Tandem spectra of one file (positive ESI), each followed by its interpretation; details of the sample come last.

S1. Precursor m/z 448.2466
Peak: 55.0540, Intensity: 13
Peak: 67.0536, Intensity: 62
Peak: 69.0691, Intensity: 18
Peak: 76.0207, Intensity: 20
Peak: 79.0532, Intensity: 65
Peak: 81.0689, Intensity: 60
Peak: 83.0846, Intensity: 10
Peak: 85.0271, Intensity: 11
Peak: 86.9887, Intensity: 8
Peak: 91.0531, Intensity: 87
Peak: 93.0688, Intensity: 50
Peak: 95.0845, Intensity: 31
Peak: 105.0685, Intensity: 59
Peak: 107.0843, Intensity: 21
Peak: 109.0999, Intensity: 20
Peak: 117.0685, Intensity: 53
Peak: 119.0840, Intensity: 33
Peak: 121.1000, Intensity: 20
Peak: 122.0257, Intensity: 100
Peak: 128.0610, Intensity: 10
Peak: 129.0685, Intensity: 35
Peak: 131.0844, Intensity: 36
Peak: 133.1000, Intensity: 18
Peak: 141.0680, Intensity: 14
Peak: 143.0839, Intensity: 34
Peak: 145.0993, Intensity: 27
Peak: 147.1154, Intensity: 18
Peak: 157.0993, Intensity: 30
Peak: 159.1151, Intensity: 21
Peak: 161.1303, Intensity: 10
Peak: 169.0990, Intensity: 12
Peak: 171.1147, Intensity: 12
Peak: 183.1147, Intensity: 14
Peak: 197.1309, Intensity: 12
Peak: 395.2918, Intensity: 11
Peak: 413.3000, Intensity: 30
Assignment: By mass alone: 69.0691 C5H9+, 67.0536 C5H7+, 55.0540 C4H7+. No confident formula. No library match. RT 6.6 min.

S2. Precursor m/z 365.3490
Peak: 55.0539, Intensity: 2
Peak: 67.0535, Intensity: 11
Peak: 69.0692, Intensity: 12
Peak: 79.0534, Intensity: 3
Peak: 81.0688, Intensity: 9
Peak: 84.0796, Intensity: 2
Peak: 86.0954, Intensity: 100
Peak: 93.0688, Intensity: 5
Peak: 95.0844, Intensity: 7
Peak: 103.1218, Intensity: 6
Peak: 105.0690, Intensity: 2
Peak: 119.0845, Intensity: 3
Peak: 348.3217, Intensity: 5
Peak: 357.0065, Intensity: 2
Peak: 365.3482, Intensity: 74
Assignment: By mass alone: 69.0692 C5H9+, 67.0535 C5H7+. No confident formula. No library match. RT 6.6 min.

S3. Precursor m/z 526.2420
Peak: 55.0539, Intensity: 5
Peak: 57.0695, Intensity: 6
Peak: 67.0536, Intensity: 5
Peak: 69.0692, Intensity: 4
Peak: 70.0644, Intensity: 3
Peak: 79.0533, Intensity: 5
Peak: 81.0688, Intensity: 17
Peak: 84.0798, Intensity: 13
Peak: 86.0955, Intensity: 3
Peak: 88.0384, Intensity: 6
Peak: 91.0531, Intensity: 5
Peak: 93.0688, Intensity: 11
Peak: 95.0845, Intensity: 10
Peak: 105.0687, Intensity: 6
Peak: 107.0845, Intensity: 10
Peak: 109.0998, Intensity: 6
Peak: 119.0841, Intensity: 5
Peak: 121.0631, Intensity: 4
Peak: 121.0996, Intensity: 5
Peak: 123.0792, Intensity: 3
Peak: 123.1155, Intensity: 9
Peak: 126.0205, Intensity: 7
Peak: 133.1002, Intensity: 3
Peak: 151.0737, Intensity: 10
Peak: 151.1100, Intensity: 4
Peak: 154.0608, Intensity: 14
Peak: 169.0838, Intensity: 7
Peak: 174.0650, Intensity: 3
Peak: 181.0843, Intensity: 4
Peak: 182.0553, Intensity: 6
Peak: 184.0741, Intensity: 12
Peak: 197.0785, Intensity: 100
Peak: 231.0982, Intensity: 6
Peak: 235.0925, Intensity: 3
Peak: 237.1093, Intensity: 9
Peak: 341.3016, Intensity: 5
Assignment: By mass alone: 154.0608 C6H8N3O2+, 57.0695 C4H9+. No confident formula. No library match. RT 6.7 min.

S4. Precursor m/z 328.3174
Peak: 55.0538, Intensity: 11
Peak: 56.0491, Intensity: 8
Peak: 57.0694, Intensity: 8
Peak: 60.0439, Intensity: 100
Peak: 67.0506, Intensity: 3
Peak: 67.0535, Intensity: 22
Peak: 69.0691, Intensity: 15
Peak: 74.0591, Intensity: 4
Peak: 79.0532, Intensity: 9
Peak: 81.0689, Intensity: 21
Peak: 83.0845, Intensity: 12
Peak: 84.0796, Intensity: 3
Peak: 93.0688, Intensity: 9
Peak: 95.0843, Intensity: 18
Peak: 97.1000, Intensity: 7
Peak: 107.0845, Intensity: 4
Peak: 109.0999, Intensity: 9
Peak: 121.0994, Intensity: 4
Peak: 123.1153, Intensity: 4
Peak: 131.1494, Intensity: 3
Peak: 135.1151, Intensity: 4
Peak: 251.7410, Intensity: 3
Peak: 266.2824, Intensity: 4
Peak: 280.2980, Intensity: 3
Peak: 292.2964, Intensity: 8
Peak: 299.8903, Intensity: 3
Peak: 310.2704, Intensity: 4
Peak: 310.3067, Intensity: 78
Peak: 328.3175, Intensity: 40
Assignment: Precursor loses H2O to 310.3067. By mass alone: 69.0691 C5H9+, 67.0535 C5H7+, 60.0439 C2H6NO+, 57.0694 C4H9+, 56.0491 C3H6N+, 55.0538 C4H7+. No confident formula. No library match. RT 6.8 min.

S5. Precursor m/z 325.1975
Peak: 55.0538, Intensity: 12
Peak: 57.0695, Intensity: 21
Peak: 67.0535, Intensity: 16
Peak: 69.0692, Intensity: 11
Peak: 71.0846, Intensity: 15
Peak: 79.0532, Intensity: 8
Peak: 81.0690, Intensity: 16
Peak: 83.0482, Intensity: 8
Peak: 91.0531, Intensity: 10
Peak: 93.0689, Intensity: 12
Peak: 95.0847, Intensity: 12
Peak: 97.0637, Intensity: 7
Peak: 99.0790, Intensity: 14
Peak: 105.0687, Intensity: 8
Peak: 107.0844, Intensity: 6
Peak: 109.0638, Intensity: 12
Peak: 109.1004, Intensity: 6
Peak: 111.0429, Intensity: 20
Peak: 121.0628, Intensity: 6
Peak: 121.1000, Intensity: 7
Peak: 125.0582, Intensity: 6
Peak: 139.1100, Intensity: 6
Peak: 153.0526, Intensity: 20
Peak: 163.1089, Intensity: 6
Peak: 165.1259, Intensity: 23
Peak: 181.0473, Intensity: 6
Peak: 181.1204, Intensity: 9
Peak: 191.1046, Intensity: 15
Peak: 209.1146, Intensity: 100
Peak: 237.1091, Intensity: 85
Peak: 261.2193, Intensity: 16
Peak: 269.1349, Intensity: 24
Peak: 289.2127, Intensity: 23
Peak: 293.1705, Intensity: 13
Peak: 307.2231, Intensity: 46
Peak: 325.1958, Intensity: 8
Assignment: Precursor loses CH4O to 293.1705, C4H8 to 269.1349. By mass alone: 109.1004 C8H13+, 69.0692 C5H9+, 67.0535 C5H7+, 57.0695 C4H9+, 55.0538 C4H7+. No confident formula. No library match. RT 7.0 min.

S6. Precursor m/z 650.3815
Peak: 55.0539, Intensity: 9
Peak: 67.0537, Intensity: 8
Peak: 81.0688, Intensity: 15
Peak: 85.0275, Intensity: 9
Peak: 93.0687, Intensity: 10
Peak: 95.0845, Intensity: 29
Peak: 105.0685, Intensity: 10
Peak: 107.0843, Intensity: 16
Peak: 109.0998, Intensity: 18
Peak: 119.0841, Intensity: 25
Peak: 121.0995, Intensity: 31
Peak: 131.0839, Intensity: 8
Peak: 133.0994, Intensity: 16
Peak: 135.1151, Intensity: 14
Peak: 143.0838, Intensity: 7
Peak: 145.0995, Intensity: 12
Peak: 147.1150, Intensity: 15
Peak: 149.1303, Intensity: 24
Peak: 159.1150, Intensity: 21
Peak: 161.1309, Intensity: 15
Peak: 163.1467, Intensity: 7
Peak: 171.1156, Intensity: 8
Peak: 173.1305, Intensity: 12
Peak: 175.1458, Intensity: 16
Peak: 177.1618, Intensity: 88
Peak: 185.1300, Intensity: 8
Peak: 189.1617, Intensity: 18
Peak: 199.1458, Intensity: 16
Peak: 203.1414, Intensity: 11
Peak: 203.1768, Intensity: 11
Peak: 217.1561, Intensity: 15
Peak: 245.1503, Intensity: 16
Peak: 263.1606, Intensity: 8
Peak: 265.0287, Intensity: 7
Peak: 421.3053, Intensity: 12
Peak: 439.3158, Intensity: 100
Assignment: By mass alone: 67.0537 C5H7+, 55.0539 C4H7+. No confident formula. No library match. RT 7.1 min.

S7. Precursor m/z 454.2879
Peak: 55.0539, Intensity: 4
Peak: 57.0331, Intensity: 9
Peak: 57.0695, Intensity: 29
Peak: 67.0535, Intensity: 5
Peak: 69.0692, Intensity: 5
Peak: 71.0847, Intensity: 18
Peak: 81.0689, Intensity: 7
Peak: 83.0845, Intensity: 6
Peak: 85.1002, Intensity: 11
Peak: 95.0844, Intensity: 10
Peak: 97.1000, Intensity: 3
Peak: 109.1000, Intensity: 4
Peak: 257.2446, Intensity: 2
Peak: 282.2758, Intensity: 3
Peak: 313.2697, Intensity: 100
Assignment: Precursor loses C2H8NO4P to 313.2697. By mass alone: 69.0692 C5H9+, 57.0695 C4H9+, 57.0331 C3H5O+. No confident formula. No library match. RT 7.3 min.

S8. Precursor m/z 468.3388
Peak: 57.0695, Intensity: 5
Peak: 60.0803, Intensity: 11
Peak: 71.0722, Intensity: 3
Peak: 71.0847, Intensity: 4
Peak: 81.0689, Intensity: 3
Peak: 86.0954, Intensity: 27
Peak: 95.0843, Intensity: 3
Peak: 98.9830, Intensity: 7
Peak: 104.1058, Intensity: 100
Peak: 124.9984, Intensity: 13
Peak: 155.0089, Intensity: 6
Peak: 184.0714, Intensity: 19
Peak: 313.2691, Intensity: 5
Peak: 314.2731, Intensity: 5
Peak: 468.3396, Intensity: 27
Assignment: By mass alone: 60.0803 C3H10N+, 57.0695 C4H9+. No confident formula. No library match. RT 7.3 min.

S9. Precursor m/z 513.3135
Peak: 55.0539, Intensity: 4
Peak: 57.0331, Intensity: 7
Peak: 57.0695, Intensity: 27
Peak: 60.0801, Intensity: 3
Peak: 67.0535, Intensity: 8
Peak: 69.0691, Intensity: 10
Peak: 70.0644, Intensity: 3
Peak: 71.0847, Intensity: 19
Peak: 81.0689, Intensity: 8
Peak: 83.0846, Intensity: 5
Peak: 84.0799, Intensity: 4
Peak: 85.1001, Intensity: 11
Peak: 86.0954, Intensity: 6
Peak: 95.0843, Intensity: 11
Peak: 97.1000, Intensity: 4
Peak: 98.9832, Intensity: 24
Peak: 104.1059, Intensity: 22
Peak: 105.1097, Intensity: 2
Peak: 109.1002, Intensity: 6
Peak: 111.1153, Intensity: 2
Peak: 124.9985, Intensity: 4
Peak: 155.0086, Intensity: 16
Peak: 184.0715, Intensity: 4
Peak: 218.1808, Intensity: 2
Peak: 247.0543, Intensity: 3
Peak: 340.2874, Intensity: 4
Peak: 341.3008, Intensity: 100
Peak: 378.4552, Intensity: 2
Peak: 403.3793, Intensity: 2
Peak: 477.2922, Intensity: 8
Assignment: By mass alone: 71.0847 C5H11+, 69.0691 C5H9+, 67.0535 C5H7+, 57.0695 C4H9+, 57.0331 C3H5O+. No confident formula. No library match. RT 7.5 min.

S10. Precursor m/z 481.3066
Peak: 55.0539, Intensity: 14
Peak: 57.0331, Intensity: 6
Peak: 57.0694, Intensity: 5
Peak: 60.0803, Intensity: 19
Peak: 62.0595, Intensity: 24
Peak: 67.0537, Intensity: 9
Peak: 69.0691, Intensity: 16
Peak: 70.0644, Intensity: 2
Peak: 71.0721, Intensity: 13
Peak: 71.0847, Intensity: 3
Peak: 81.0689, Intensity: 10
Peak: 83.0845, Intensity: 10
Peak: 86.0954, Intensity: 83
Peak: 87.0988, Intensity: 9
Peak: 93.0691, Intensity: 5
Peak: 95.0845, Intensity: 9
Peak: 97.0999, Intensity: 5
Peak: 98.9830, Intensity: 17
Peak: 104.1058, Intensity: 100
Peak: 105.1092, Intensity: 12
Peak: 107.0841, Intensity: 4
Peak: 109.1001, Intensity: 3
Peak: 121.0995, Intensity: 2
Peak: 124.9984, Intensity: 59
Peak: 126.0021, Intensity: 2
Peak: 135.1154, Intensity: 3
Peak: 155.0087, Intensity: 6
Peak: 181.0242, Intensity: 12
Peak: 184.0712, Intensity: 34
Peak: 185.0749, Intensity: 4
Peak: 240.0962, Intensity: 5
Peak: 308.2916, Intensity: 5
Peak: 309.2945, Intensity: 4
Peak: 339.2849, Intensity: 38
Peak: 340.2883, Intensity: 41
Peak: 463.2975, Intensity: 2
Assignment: Precursor loses C2H8NO4P to 340.2883. By mass alone: 93.0691 C7H9+, 69.0691 C5H9+, 67.0537 C5H7+, 62.0595 C2H8NO+, 60.0803 C3H10N+, 57.0694 C4H9+, 57.0331 C3H5O+, 55.0539 C4H7+. No confident formula. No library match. RT 7.6 min.

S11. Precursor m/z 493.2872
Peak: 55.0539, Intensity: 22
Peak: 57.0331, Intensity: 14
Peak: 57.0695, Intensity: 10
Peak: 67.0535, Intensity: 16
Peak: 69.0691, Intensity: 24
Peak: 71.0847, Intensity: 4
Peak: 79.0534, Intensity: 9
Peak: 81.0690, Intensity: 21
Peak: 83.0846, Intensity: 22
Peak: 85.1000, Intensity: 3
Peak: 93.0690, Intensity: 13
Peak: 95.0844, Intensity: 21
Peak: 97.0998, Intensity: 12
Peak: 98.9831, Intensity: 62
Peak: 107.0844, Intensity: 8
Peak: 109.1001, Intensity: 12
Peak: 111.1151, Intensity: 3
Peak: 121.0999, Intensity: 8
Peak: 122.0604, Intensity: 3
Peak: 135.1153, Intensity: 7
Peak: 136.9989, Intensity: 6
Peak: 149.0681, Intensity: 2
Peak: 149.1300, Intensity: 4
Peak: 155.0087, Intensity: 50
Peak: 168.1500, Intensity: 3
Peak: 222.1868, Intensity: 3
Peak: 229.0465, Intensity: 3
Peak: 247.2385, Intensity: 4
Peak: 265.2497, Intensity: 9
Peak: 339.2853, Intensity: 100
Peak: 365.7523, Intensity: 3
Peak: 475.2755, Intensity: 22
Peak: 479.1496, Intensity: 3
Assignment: Precursor loses H2O to 475.2755. By mass alone: 69.0691 C5H9+, 67.0535 C5H7+, 57.0695 C4H9+, 57.0331 C3H5O+, 55.0539 C4H7+. No confident formula. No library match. RT 7.7 min.

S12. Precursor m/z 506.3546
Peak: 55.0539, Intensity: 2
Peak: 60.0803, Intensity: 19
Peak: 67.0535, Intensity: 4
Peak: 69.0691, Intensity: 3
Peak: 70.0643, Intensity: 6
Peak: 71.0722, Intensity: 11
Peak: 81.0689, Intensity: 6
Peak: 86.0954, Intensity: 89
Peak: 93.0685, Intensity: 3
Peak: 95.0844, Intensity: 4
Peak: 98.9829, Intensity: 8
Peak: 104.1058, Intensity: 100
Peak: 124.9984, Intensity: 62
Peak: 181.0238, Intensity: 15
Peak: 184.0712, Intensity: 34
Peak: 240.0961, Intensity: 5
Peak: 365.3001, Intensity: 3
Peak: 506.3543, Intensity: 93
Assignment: By mass alone: 70.0643 C4H8N+, 60.0803 C3H10N+. No confident formula. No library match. RT 7.7 min.

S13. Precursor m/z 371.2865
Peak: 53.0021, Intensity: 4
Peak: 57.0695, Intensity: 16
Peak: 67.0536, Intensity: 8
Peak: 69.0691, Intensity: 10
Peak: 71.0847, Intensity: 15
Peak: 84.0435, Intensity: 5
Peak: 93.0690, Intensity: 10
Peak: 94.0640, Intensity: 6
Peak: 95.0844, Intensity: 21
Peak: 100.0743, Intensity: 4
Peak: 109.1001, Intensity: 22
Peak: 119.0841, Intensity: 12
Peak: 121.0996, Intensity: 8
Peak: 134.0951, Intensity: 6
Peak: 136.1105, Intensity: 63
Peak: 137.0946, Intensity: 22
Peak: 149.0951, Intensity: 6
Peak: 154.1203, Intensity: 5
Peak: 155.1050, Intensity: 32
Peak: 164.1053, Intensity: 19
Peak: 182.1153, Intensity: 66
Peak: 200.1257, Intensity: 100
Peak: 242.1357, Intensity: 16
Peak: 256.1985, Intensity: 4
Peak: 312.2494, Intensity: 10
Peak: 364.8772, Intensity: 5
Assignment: By mass alone: 71.0847 C5H11+, 69.0691 C5H9+, 67.0536 C5H7+, 57.0695 C4H9+. No confident formula. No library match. RT 7.9 min.

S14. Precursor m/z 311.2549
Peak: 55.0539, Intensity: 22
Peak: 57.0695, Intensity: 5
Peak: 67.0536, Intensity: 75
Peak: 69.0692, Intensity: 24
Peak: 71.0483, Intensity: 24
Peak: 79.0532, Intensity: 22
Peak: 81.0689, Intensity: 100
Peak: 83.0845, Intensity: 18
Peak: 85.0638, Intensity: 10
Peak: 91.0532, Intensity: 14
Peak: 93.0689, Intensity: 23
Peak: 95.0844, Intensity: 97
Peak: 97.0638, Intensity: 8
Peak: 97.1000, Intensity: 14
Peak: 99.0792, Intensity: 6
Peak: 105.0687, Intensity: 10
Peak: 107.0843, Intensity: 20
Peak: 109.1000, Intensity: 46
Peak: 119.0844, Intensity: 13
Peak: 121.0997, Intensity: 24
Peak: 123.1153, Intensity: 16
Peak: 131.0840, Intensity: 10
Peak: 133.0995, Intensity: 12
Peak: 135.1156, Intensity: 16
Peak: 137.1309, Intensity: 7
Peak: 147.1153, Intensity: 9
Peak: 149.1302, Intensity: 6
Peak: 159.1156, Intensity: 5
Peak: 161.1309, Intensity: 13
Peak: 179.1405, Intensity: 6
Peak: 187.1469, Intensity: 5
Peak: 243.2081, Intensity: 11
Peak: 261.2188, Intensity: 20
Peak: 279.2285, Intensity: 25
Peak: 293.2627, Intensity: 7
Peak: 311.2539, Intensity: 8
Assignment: Precursor loses CH4O to 279.2285. By mass alone: 69.0692 C5H9+, 67.0536 C5H7+, 57.0695 C4H9+, 55.0539 C4H7+. No confident formula. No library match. RT 8.0 min.

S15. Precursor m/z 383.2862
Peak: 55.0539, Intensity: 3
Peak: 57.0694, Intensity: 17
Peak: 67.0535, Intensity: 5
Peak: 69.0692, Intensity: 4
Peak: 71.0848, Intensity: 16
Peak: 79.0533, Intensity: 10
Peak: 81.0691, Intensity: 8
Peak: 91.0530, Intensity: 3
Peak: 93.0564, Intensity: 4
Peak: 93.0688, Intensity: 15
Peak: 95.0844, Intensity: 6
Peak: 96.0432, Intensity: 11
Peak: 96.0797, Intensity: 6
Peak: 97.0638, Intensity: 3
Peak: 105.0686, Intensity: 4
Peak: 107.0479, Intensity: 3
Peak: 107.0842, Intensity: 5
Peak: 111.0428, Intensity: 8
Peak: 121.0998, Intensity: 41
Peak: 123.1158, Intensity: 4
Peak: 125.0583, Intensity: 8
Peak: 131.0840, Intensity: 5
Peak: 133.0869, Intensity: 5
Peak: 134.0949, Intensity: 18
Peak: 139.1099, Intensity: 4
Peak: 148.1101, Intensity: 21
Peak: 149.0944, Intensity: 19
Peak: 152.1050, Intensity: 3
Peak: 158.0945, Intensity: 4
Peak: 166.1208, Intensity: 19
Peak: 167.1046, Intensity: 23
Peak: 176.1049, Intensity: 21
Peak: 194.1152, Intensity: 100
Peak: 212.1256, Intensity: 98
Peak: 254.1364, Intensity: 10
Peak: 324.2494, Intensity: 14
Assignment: By mass alone: 81.0691 C6H9+, 71.0848 C5H11+, 67.0535 C5H7+, 57.0694 C4H9+. No confident formula. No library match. RT 8.0 min.

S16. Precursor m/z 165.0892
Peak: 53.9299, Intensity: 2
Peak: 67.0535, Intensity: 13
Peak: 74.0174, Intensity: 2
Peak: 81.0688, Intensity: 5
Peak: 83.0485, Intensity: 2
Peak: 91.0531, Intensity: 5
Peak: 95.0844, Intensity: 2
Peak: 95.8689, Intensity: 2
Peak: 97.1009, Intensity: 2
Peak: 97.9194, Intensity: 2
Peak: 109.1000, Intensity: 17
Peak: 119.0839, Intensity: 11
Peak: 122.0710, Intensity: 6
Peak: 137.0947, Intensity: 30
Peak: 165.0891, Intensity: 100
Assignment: Precursor loses CO to 137.0947, CH2O2 to 119.0839. By mass alone: 122.0710 C6H8N3+, 97.1009 C7H13+, 67.0535 C5H7+. No confident formula. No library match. RT 8.0 min.

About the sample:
Sample origin: Mus musculus
Instrument: Q Exactive
Study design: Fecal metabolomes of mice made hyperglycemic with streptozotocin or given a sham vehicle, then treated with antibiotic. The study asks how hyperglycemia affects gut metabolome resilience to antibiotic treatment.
Strain: C57BL/6J
Material: feces
Method: Q Exactive
Dataset: Hyperglycemic Gut Antibiotic Resilience
